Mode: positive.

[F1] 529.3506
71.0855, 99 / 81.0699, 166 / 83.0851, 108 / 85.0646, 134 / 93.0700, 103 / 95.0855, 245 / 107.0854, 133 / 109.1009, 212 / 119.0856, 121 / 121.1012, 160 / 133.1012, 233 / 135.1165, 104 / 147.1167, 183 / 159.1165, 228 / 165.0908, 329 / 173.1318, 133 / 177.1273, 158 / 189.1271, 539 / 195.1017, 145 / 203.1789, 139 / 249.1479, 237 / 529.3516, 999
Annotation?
Ion formula probably C30H50NaO6+. Another ion of the same compound would help confirm this. Estimated probability 0.59. RT = 7.8 min.
Peak assignments: 529.3516 C30H50NaO6+ (precursor) | 249.1479 C15H21O3+ | 203.1789 C15H23+ | 195.1017 C11H15O3+ | 189.1271 C13H17O+ | 177.1273 C12H17O+ | 173.1318 C13H17+ | 165.0908 C10H13O2+ | 159.1165 C12H15+ | 147.1167 C11H15+ | 135.1165 C10H15+ | 133.1012 C10H13+ | 121.1012 C9H13+ | 119.0856 C9H11+ | 109.1009 C8H13+ | 107.0854 C8H11+ | 95.0855 C7H11+ | 93.0700 C7H9+ | 85.0646 C5H9O+ | 83.0851 C6H11+ | 81.0699 C6H9+ | 71.0855 C5H11+

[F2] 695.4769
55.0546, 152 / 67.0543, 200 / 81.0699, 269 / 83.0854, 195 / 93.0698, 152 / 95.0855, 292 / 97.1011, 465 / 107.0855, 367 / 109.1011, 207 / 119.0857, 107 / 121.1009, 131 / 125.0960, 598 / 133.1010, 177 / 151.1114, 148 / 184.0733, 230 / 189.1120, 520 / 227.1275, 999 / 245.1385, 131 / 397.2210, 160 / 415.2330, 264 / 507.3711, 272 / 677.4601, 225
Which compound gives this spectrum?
Candidate ion formulas, none certain: C36H73O8P2+, score 0.54. The first would be C36H72O8P2 as [M+H]+. Assuming C36H73O8P2+: peaks explained: 507.3711 C27H57O4P2+, 245.1385 C12H21O5+, 227.1275 C12H19O4+, 189.1120 C9H17O4+, 151.1114 C10H15O+, 133.1010 C10H13+, 125.0960 C8H13O+, 121.1009 C9H13+, 119.0857 C9H11+, 109.1011 C8H13+, 107.0855 C8H11+, 97.1011 C7H13+, 95.0855 C7H11+, 93.0698 C7H9+, 83.0854 C6H11+, 81.0699 C6H9+, 67.0543 C5H7+, 55.0546 C4H7+. RT = 7.8 min

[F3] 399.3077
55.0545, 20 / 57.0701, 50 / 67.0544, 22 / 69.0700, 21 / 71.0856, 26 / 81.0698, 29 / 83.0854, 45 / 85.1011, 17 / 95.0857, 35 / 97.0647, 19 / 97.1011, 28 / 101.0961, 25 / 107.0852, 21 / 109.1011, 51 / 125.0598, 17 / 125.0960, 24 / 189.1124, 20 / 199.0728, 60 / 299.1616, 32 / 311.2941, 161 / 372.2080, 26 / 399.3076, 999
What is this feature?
Ion C21H44NaO5+, likely [M+Na]+ of C21H44O5; structure open. Class: Organooxygen compounds. Another ion of the same compound would help confirm this. Estimated probability 0.82. RT = 7.8 min.
Peak assignments: 399.3076 C21H44NaO5+ (precursor) | 311.2941 C20H39O2+ loss of CH5NaO3 | 189.1124 C9H17O4+ | 125.0960 C8H13O+ | 125.0598 C7H9O2+ | 109.1011 C8H13+ | 107.0852 C8H11+ | 101.0961 C6H13O+ | 97.1011 C7H13+ | 97.0647 C6H9O+ | 95.0857 C7H11+ | 85.1011 C6H13+ | 83.0854 C6H11+ | 81.0698 C6H9+ | 71.0856 C5H11+ | 69.0700 C5H9+ | 67.0544 C5H7+ | 57.0701 C4H9+ | 55.0545 C4H7+

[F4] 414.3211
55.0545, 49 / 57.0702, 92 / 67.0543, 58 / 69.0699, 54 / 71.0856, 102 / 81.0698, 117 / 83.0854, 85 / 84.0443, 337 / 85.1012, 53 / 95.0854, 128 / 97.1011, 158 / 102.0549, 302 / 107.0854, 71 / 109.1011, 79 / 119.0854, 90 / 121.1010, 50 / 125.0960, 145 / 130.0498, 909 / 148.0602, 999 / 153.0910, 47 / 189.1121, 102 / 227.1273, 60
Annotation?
Tentatively Glu-C18:0, CCCCCCCCCCCCCCCCCC(=O)NC(CCC(=O)O)C(=O)O or a related isomer (C23H43NO5, [M+H]+). Estimated probability 0.58. RT = 7.8 min.
Peak assignments: 227.1273 C12H19O4+ | 189.1121 C9H17O4+ | 153.0910 C9H13O2+ | 148.0602 C5H10NO4+ | 130.0498 C5H8NO3+ | 125.0960 C8H13O+ | 121.1010 C9H13+ | 119.0854 C9H11+ | 109.1011 C8H13+ | 107.0854 C8H11+ | 102.0549 C4H8NO2+ | 97.1011 C7H13+ | 95.0854 C7H11+ | 85.1012 C6H13+ | 84.0443 C4H6NO+ | 83.0854 C6H11+ | 81.0698 C6H9+ | 71.0856 C5H11+ | 69.0699 C5H9+ | 67.0543 C5H7+ | 57.0702 C4H9+ | 55.0545 C4H7+
Ranked candidates for C23H43NO5 [M+H]+: Glu-C18:0, CCCCCCCCCCCCCCCCCC(=O)NC(CCC(=O)O)C(=O)O: 0.58 | not listed: 0.42

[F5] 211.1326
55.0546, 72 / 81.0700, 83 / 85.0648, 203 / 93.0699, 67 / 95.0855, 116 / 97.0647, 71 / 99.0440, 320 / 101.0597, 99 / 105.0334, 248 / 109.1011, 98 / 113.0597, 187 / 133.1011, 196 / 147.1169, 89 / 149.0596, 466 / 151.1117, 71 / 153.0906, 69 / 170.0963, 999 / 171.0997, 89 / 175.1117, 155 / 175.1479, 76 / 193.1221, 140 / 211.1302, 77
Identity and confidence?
Ion C12H19O3+, likely [M+H]+ of C12H18O3; structure open. Estimated probability 0.93. RT = 7.8 min.
Peak assignments: 193.1221 C12H17O2+ loss of H2O | 175.1117 C12H15O+ loss of 2 H2O | 153.0906 C9H13O2+ loss of C3H6O | 151.1117 C10H15O+ loss of C2H4O2 | 149.0596 C9H9O2+ loss of C3H10O | 147.1169 C11H15+ loss of CH2O2 + H2O | 133.1011 C10H13+ loss of C2H6O3 | 113.0597 C6H9O2+ loss of C6H10O | 109.1011 C8H13+ | 105.0334 C7H5O+ | 101.0597 C5H9O2+ | 99.0440 C5H7O2+ | 97.0647 C6H9O+ | 95.0855 C7H11+ | 93.0699 C7H9+ | 85.0648 C5H9O+ | 81.0700 C6H9+ | 55.0546 C4H7+

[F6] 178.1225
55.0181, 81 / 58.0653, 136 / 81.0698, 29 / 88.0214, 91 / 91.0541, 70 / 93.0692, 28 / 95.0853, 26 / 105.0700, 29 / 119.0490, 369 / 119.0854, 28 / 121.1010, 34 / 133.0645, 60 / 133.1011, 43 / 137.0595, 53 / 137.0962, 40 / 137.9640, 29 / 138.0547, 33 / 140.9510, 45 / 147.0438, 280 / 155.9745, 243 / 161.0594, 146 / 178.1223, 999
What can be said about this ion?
Composition C11H16NO+; not identified further. RT = 7.8 min

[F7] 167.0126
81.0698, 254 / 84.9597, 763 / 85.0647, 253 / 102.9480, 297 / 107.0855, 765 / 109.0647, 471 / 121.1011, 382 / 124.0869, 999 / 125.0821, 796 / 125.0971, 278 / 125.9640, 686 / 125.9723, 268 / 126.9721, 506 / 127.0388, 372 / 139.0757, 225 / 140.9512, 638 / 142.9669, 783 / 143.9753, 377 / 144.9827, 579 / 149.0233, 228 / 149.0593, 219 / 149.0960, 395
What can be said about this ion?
Likely inorganic or metal-containing ion. This scan alone may not settle the call. Estimated probability 0.78. RT = 7.8 min

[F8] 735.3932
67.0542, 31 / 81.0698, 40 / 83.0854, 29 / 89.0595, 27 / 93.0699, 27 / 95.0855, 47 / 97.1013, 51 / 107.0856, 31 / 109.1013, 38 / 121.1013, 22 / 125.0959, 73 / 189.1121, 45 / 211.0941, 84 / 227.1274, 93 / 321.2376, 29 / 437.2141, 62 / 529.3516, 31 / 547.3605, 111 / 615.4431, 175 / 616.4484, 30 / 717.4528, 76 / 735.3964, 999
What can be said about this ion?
Fragments with one fitting formula: 125.0959 C8H13O+, 121.1013 C9H13+, 109.1013 C8H13+, 107.0856 C8H11+, 97.1013 C7H13+, 95.0855 C7H11+, 93.0699 C7H9+, 89.0595 C4H9O2+, 83.0854 C6H11+, 81.0698 C6H9+, 67.0542 C5H7+. Possible markers: 89.0595 (polyethylene glycol unit). RT = 7.8 min

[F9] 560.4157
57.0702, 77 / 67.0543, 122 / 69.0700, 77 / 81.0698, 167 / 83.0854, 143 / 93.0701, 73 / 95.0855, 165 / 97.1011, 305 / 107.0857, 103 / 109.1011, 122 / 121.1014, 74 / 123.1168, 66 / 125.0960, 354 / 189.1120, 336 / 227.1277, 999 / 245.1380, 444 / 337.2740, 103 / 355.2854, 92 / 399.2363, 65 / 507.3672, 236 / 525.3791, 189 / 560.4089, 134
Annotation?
Ion formula probably C30H58NO8+. RT = 7.8 min.
Peak assignments: 560.4089 C30H58NO8+ (precursor) | 525.3791 C30H53O7+ loss of H2O + NH3 | 507.3672 C30H51O6+ loss of 2 H2O + NH3 | 337.2740 C21H37O3+ | 245.1380 C12H21O5+ | 227.1277 C12H19O4+ | 189.1120 C9H17O4+ | 125.0960 C8H13O+ | 123.1168 C9H15+ | 121.1014 C9H13+ | 109.1011 C8H13+ | 107.0857 C8H11+ | 97.1011 C7H13+ | 95.0855 C7H11+ | 93.0701 C7H9+ | 83.0854 C6H11+ | 81.0698 C6H9+ | 69.0700 C5H9+ | 67.0543 C5H7+ | 57.0702 C4H9+

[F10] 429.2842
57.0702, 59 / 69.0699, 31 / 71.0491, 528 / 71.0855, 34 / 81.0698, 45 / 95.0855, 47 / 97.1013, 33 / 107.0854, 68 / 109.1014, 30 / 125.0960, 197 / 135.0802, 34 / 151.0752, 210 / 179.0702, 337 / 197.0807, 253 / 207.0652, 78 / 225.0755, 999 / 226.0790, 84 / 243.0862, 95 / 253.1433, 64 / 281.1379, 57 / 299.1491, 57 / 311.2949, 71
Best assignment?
Ion C23H41O7+, likely [M+H]+ of C23H40O7; structure open. Estimated probability 0.89. RT = 7.8 min.
Peak assignments: 311.2949 C20H39O2+ | 299.1491 C15H23O6+ | 253.1433 C14H21O4+ | 243.0862 C11H15O6+ | 225.0755 C11H13O5+ | 207.0652 C11H11O4+ | 197.0807 C10H13O4+ | 179.0702 C10H11O3+ | 151.0752 C9H11O2+ | 125.0960 C8H13O+ | 107.0854 C8H11+ | 95.0855 C7H11+ | 81.0698 C6H9+ | 71.0491 C4H7O+ | 57.0702 C4H9+

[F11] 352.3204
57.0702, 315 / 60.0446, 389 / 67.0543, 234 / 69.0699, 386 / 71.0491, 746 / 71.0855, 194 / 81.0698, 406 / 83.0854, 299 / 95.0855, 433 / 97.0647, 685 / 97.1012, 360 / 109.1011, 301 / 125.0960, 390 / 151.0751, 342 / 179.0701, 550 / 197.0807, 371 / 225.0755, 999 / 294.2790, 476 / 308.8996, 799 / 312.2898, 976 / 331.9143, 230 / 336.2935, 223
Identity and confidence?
Ion formula probably C22H42NO2+. This scan alone may not settle the call. Estimated probability 0.82. RT = 7.8 min.
Peak assignments: 312.2898 C19H38NO2+ loss of C3H4 | 294.2790 C19H36NO+ loss of C3H6O | 151.0751 C9H11O2+ | 125.0960 C8H13O+ | 109.1011 C8H13+ | 97.1012 C7H13+ | 97.0647 C6H9O+ | 95.0855 C7H11+ | 83.0854 C6H11+ | 81.0698 C6H9+ | 71.0855 C5H11+ | 71.0491 C4H7O+ | 69.0699 C5H9+ | 67.0543 C5H7+ | 57.0702 C4H9+

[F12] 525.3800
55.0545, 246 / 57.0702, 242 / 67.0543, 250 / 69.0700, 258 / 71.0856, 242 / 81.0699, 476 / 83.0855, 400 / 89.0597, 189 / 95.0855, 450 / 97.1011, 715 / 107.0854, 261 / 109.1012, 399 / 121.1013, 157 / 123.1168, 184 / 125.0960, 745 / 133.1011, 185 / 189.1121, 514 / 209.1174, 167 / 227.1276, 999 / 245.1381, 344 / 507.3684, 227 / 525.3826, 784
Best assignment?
Losses from the precursor: H2O to 507.3684. Candidate ion formulas, none certain: C30H53O7+, score 0.65. The first would be C30H52O7 as [M+H]+. Assuming C30H53O7+: main product ions: 507.3684 C30H51O6+, 245.1381 C12H21O5+, 227.1276 C12H19O4+, 209.1174 C12H17O3+, 189.1121 C9H17O4+, 133.1011 C10H13+, 125.0960 C8H13O+, 123.1168 C9H15+, 121.1013 C9H13+, 109.1012 C8H13+, 107.0854 C8H11+, 97.1011 C7H13+, 95.0855 C7H11+, 83.0855 C6H11+, 81.0699 C6H9+, 71.0856 C5H11+, 69.0700 C5H9+, 67.0543 C5H7+, 57.0702 C4H9+, 55.0545 C4H7+. RT = 7.8 min

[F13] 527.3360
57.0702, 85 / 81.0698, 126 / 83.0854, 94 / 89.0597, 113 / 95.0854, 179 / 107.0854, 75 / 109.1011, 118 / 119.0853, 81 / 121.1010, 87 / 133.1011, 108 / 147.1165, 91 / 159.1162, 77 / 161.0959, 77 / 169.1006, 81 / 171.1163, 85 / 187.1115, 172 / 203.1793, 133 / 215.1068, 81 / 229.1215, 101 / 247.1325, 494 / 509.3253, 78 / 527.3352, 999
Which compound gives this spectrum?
Ion formula probably C32H47O6+. Estimated probability 0.63. RT = 7.8 min.
Peak assignments: 527.3352 C32H47O6+ (precursor) | 509.3253 C32H45O5+ loss of H2O | 247.1325 C15H19O3+ | 229.1215 C15H17O2+ | 215.1068 C14H15O2+ | 203.1793 C15H23+ | 187.1115 C13H15O+ | 171.1163 C13H15+ | 169.1006 C13H13+ | 161.0959 C11H13O+ | 159.1162 C12H15+ | 147.1165 C11H15+ | 133.1011 C10H13+ | 121.1010 C9H13+ | 119.0853 C9H11+ | 109.1011 C8H13+ | 107.0854 C8H11+ | 95.0854 C7H11+ | 83.0854 C6H11+ | 81.0698 C6H9+ | 57.0702 C4H9+

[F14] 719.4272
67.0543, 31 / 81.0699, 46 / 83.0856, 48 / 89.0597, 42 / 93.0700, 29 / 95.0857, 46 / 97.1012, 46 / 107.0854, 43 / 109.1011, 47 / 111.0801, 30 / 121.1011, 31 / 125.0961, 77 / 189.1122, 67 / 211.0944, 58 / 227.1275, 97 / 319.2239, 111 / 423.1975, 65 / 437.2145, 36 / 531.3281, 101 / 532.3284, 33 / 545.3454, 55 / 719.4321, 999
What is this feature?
Fragments with one fitting formula: 125.0961 C8H13O+, 121.1011 C9H13+, 111.0801 C7H11O+, 109.1011 C8H13+, 107.0854 C8H11+, 97.1012 C7H13+, 95.0857 C7H11+, 93.0700 C7H9+, 89.0597 C4H9O2+, 83.0856 C6H11+, 81.0699 C6H9+, 67.0543 C5H7+. Possible markers: 89.0597 (polyethylene glycol unit). RT = 7.9 min

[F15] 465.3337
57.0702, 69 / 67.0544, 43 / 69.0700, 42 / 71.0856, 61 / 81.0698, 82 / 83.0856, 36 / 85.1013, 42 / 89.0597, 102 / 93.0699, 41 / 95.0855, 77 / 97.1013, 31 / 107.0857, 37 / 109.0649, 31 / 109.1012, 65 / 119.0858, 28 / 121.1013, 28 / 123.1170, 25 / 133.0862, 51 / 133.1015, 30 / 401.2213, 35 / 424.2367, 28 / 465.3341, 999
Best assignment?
Ion C29H46NaO3+, likely [M+Na]+ of C29H46O3; structure open. Estimated probability 0.73. RT = 7.9 min.
Peak assignments: 465.3341 C29H46NaO3+ (precursor) | 133.1015 C10H13+ | 123.1170 C9H15+ | 121.1013 C9H13+ | 119.0858 C9H11+ | 109.1012 C8H13+ | 109.0649 C7H9O+ | 107.0857 C8H11+ | 97.1013 C7H13+ | 95.0855 C7H11+ | 93.0699 C7H9+ | 85.1013 C6H13+ | 83.0856 C6H11+ | 81.0698 C6H9+ | 71.0856 C5H11+ | 69.0700 C5H9+ | 67.0544 C5H7+ | 57.0702 C4H9+
Ranked candidates for C29H46O3 [M+Na]+: Testosterone decanoate, CCCCCCCCCC(=O)OC1CCC2C3CCC4=CC(=O)CCC4(C)C3CCC12C: 0.09 | 7-dehydroporiferasterol peroxide, CCC(C=CC(C)C1CCC2C1(C)CCC1C23C=CC2(CC(O)CCC12C)OO3)C(C)C: 0.04 | not listed: 0.87

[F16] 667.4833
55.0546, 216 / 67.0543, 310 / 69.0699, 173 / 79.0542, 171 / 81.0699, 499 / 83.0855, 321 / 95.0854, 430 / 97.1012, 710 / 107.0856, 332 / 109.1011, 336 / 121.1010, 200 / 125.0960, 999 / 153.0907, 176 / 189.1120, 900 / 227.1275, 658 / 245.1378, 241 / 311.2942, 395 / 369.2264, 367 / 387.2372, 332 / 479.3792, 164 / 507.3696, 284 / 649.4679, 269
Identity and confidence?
Fragments with one fitting formula: 125.0960 C8H13O+, 121.1010 C9H13+, 109.1011 C8H13+, 107.0856 C8H11+, 97.1012 C7H13+, 95.0854 C7H11+, 83.0855 C6H11+, 81.0699 C6H9+, 79.0542 C6H7+, 69.0699 C5H9+, 67.0543 C5H7+, 55.0546 C4H7+. RT = 7.9 min

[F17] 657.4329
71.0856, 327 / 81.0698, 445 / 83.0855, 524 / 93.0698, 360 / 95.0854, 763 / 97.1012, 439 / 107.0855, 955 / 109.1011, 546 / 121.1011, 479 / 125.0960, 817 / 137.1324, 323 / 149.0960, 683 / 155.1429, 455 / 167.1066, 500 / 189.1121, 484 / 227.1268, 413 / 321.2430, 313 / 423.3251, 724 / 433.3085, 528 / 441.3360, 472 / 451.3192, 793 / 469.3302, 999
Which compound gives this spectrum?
Candidate ion formulas, none certain: C37H62NaO8+, score 0.72. The first would be C37H62O8 as [M+Na]+. Assuming C37H62NaO8+: fragments: 451.3192 C28H44NaO3+, 441.3360 C29H45O3+, 433.3085 C28H42NaO2+, 423.3251 C29H43O2+, 321.2430 C20H33O3+, 227.1268 C12H19O4+, 189.1121 C9H17O4+, 167.1066 C10H15O2+, 155.1429 C10H19O+, 149.0960 C10H13O+, 137.1324 C10H17+, 125.0960 C8H13O+, 121.1011 C9H13+, 109.1011 C8H13+, 107.0855 C8H11+, 97.1012 C7H13+, 95.0854 C7H11+, 93.0698 C7H9+, 83.0855 C6H11+, 81.0698 C6H9+, 71.0856 C5H11+. RT = 7.9 min

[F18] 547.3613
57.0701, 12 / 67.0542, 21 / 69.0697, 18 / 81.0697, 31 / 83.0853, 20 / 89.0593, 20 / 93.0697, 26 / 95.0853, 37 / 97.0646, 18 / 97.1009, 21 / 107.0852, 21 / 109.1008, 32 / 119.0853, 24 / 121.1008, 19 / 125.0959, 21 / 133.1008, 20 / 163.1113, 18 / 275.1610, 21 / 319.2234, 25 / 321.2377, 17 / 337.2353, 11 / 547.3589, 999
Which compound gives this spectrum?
Ion C30H52NaO7+, likely [M+Na]+ of C30H52O7; structure open. Estimated probability 0.79. RT = 7.9 min.
Peak assignments: 547.3589 C30H52NaO7+ (precursor) | 337.2353 C18H34NaO4+ | 319.2234 C18H32NaO3+ | 275.1610 C15H24NaO3+ | 163.1113 C11H15O+ | 133.1008 C10H13+ | 125.0959 C8H13O+ | 121.1008 C9H13+ | 119.0853 C9H11+ | 109.1008 C8H13+ | 107.0852 C8H11+ | 97.1009 C7H13+ | 97.0646 C6H9O+ | 95.0853 C7H11+ | 93.0697 C7H9+ | 83.0853 C6H11+ | 81.0697 C6H9+ | 69.0697 C5H9+ | 67.0542 C5H7+ | 57.0701 C4H9+

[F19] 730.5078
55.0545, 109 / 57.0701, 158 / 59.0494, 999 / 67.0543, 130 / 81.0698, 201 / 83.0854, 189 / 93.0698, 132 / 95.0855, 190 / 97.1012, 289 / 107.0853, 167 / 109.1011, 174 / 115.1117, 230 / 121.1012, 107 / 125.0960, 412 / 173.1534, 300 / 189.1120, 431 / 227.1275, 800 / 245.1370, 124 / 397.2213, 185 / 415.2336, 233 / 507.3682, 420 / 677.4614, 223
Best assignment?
Ion formula probably C39H72NO11+. RT = 7.9 min.
Peak assignments: 677.4614 C39H65O9+ loss of 2 H2O + NH3 | 507.3682 C30H51O6+ | 415.2336 C21H35O8+ | 397.2213 C21H33O7+ | 227.1275 C12H19O4+ | 189.1120 C9H17O4+ | 173.1534 C10H21O2+ | 125.0960 C8H13O+ | 121.1012 C9H13+ | 115.1117 C7H15O+ | 109.1011 C8H13+ | 107.0853 C8H11+ | 97.1012 C7H13+ | 95.0855 C7H11+ | 93.0698 C7H9+ | 83.0854 C6H11+ | 81.0698 C6H9+ | 67.0543 C5H7+ | 59.0494 C3H7O+ | 57.0701 C4H9+ | 55.0545 C4H7+

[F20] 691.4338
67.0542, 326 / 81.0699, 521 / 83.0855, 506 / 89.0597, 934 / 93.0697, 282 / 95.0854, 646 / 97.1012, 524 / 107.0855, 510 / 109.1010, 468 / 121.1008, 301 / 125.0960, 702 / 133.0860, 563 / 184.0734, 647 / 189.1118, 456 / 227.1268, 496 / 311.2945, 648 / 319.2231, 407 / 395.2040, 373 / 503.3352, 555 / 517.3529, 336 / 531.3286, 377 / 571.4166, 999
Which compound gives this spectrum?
Fragments with one fitting formula: 133.0860 C6H13O3+, 125.0960 C8H13O+, 121.1008 C9H13+, 109.1010 C8H13+, 107.0855 C8H11+, 97.1012 C7H13+, 95.0854 C7H11+, 93.0697 C7H9+, 89.0597 C4H9O2+, 83.0855 C6H11+, 81.0699 C6H9+, 67.0542 C5H7+. Possible markers: 133.0860 (polyethylene glycol unit), 89.0597 (polyethylene glycol unit). RT = 7.9 min

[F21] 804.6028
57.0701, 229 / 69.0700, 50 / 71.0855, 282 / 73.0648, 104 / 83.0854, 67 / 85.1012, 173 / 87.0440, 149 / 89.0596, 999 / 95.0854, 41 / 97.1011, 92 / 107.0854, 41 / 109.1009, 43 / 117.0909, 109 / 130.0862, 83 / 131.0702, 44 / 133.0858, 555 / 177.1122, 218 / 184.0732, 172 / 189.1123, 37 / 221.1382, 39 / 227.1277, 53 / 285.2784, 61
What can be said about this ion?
Tentatively CCCCCCCCCCCCCCOCCOCCOCCOCCOCCOCCOCCOCCOCCOCCOCCOCCOCCO or a related isomer (C40H82O14, [M+NH4]+). Estimated probability 0.50. RT = 7.9 min.
Peak assignments: 285.2784 C18H37O2+ | 227.1277 C12H19O4+ | 184.0732 C9H12O4+• | 177.1122 C8H17O4+ | 133.0858 C6H13O3+ | 131.0702 C6H11O3+ | 117.0909 C6H13O2+ | 109.1009 C8H13+ | 107.0854 C8H11+ | 97.1011 C7H13+ | 95.0854 C7H11+ | 89.0596 C4H9O2+ | 87.0440 C4H7O2+ | 85.1012 C6H13+ | 83.0854 C6H11+ | 73.0648 C4H9O+ | 71.0855 C5H11+ | 69.0700 C5H9+ | 57.0701 C4H9+
Ranked candidates for C40H82O14 [M+NH4]+: CCCCCCCCCCCCCCOCCOCCOCCOCCOCCOCCOCCOCCOCCOCCOCCOCCOCCO: 0.50 | not listed: 0.50

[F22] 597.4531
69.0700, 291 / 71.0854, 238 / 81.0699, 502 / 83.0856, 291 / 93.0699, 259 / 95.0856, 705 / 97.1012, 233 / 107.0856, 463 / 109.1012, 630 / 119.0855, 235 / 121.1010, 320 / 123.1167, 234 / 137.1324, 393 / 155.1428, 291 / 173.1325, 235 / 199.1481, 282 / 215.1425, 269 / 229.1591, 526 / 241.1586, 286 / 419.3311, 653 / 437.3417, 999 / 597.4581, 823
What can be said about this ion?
Fragments with one fitting formula: 173.1325 C13H17+, 155.1428 C10H19O+, 137.1324 C10H17+, 123.1167 C9H15+, 121.1010 C9H13+, 119.0855 C9H11+, 109.1012 C8H13+, 107.0856 C8H11+, 97.1012 C7H13+, 95.0856 C7H11+, 93.0699 C7H9+, 83.0856 C6H11+, 81.0699 C6H9+, 71.0854 C5H11+, 69.0700 C5H9+. RT = 7.9 min

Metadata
Source given for the study: built environment
Instrument: Q Exactive
Preparation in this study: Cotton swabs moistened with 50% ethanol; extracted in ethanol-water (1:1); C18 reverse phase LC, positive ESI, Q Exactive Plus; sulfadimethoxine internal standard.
Run details: method: C18 positive ESI Q Exactive Plus; setting: office building; surface location: door_handle_labOrOffice; extract: 50% ethanol; material: linoleum surface swab
Data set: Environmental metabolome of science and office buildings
Keywords: built environment
